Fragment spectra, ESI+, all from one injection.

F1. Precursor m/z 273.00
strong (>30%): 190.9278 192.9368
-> Likely inorganic or metal-containing ion. A better scan would help confirm this. Estimated probability 0.78. The spectrum may be mixed. tR 272 s.

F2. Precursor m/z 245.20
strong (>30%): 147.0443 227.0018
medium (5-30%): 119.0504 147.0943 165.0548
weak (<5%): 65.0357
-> Likely inorganic or metal-containing ion. A better scan would help confirm this. Estimated probability 0.78. tR 274 s.

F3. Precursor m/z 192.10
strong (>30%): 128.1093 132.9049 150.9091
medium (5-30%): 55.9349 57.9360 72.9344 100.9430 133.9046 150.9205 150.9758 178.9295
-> Likely inorganic or metal-containing ion. A better scan would help confirm this. Estimated probability 0.78. tR 275 s.

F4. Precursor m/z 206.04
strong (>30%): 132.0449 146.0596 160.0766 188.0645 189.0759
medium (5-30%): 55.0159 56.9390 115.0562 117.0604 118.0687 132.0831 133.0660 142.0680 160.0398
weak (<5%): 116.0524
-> Likely inorganic or metal-containing ion. A better scan would help confirm this. Estimated probability 0.78. tR 275 s.

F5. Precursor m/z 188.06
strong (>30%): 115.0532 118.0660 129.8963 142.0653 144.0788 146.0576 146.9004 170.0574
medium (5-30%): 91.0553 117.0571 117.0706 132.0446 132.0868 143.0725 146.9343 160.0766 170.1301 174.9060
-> Likely inorganic or metal-containing ion. A better scan would help confirm this. Estimated probability 0.78. tR 272 s.

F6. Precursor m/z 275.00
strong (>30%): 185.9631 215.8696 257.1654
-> Likely inorganic or metal-containing ion. A better scan would help confirm this. Estimated probability 0.78. tR 272 s.

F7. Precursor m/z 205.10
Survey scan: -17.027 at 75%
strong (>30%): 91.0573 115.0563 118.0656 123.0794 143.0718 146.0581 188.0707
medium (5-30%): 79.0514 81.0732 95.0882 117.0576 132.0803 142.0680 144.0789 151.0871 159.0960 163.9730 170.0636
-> Likely inorganic or metal-containing ion. A better scan would help confirm this. Estimated probability 0.78. tR 274 s.

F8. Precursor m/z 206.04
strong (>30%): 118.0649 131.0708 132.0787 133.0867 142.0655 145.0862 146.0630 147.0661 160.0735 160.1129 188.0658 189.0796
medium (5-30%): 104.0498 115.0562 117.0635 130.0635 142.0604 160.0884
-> Likely inorganic or metal-containing ion. A better scan would help confirm this. Estimated probability 0.78. tR 273 s.

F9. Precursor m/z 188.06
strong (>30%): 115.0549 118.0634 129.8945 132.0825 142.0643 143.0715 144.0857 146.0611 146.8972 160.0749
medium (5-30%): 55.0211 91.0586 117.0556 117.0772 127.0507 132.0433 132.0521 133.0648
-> Likely inorganic or metal-containing ion. A better scan would help confirm this. Estimated probability 0.78. tR 275 s.

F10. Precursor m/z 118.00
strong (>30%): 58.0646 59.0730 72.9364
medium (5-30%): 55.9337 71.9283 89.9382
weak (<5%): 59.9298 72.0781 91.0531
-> Likely inorganic or metal-containing ion. Estimated probability 0.80. tR 273 s.

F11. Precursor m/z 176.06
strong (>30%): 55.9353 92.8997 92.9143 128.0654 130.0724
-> Likely inorganic or metal-containing ion. A better scan would help confirm this. Estimated probability 0.78. tR 275 s.

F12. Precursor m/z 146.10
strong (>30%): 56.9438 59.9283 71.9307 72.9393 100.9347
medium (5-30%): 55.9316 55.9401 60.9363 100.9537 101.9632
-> Likely inorganic or metal-containing ion. Estimated probability 0.80. tR 276 s.

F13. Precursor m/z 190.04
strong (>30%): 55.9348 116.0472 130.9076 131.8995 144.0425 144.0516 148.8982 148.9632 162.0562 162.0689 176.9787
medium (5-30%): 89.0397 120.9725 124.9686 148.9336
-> Likely inorganic or metal-containing ion. A better scan would help confirm this. Estimated probability 0.78. tR 275 s.

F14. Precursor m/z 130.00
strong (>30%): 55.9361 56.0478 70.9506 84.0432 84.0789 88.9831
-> Likely inorganic or metal-containing ion. A better scan would help confirm this. Estimated probability 0.78. tR 274 s.

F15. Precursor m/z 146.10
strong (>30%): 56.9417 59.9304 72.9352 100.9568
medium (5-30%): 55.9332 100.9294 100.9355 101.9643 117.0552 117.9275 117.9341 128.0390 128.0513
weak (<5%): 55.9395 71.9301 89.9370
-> Likely inorganic or metal-containing ion. Estimated probability 0.80. tR 273 s.

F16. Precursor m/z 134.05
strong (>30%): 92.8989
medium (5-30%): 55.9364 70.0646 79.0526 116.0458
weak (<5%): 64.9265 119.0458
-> Likely inorganic or metal-containing ion. Estimated probability 0.80. tR 273 s.

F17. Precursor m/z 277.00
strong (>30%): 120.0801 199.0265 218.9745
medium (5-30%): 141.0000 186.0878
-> Likely inorganic or metal-containing ion. A better scan would help confirm this. Estimated probability 0.78. tR 274 s.

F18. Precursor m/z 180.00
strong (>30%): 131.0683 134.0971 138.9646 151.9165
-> Likely inorganic or metal-containing ion. A better scan would help confirm this. Estimated probability 0.78. tR 274 s.

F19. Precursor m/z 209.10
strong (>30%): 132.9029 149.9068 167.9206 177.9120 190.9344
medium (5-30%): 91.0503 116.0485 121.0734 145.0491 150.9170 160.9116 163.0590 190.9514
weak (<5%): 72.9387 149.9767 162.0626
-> Likely inorganic or metal-containing ion. Estimated probability 0.80. tR 274 s.

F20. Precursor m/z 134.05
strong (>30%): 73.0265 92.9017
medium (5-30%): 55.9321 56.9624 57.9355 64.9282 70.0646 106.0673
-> Likely inorganic or metal-containing ion. A better scan would help confirm this. Estimated probability 0.78. tR 275 s.

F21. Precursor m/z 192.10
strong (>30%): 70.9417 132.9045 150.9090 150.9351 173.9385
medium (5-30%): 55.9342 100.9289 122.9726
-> Likely inorganic or metal-containing ion. A better scan would help confirm this. Estimated probability 0.78. tR 273 s.

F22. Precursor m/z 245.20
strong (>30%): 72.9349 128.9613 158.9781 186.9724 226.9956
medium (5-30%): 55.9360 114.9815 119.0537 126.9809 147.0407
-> Likely inorganic or metal-containing ion. Estimated probability 0.80. tR 272 s.

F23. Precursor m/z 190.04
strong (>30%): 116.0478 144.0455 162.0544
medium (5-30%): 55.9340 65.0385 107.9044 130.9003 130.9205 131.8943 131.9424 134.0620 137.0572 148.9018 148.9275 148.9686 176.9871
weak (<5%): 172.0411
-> Likely inorganic or metal-containing ion. A better scan would help confirm this. Estimated probability 0.78. tR 272 s.

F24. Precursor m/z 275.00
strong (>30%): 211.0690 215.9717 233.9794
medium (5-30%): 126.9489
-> Likely inorganic or metal-containing ion. A better scan would help confirm this. Estimated probability 0.78. tR 274 s.

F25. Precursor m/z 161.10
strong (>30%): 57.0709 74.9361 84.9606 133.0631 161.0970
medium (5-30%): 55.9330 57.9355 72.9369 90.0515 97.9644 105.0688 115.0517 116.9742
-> Likely inorganic or metal-containing ion. A better scan would help confirm this. Estimated probability 0.78. tR 273 s.

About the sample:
Sample origin: Mus musculus
Instrument: ABI Sciex 5600 TripleTOF
Preparation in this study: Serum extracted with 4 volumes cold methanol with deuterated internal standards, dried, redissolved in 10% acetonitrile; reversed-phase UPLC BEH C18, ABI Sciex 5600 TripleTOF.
Treatment: none (chow diet)
Genotype: Ahr knockout (Ahr-/-)
Material: serum
This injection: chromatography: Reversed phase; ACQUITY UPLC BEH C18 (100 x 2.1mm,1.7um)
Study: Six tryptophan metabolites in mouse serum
